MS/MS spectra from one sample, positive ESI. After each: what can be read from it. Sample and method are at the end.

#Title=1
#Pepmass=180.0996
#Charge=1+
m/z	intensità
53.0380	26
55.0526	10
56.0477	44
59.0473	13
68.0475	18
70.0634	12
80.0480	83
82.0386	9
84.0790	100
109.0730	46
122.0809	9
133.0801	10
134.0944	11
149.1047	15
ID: The ion is C10H14NO2+. A better scan would help confirm this. Much of the strong signal is not assigned to this ion. RT = 0.4 min

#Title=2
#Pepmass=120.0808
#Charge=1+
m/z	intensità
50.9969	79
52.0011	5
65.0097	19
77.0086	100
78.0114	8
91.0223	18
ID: The ion is C8H10N+. A better scan would help confirm this. Much of the strong signal is not assigned to this ion. RT = 0.5 min

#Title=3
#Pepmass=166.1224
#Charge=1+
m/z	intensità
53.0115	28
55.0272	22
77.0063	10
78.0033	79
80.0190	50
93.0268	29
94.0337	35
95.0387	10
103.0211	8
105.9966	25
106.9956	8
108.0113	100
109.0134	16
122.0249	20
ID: Ion formula probably C10H16NO+. Another ion of the same compound would help confirm this. Much of the strong signal is not assigned to this ion. RT = 0.5 min

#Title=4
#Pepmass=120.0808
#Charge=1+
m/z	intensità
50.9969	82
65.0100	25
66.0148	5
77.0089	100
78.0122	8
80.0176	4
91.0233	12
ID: The ion is C8H10N+. A better scan would help confirm this. Much of the strong signal is not assigned to this ion. RT = 0.5 min

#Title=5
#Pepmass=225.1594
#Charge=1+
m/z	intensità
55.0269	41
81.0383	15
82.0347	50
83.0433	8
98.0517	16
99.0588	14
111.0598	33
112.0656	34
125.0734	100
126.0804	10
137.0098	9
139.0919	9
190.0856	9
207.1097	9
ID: Ion formula probably C12H21N2O2+. Much of the strong signal is not assigned to this ion. RT = 0.5 min

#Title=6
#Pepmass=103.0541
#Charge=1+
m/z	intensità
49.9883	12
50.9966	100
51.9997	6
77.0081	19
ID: Ion formula probably C8H7+. A better scan would help confirm this. Much of the strong signal is not assigned to this ion. RT = 0.5 min

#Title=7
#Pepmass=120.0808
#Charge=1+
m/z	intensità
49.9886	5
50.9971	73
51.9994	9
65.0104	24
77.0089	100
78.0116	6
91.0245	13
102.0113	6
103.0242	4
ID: The ion is C8H10N+. A better scan would help confirm this. Much of the strong signal is not assigned to this ion. RT = 0.5 min

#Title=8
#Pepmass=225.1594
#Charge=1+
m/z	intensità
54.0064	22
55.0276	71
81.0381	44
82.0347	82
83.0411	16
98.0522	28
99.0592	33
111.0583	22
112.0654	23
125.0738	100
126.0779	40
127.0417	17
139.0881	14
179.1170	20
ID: Ion formula probably C12H21N2O2+. Much of the strong signal is not assigned to this ion. RT = 0.5 min

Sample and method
Species named by the depositors: Marine sponges, algae and tunicates
Preparation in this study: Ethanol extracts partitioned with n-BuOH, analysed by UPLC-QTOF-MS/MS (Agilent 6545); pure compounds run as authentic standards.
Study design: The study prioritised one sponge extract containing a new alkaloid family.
This injection: extract: n-BuOH partition of EtOH extract; material: marine sponge n-BuOH extract; method: UPLC-QTOF MS/MS, Agilent 6545
Project: Marine Specimens Lab
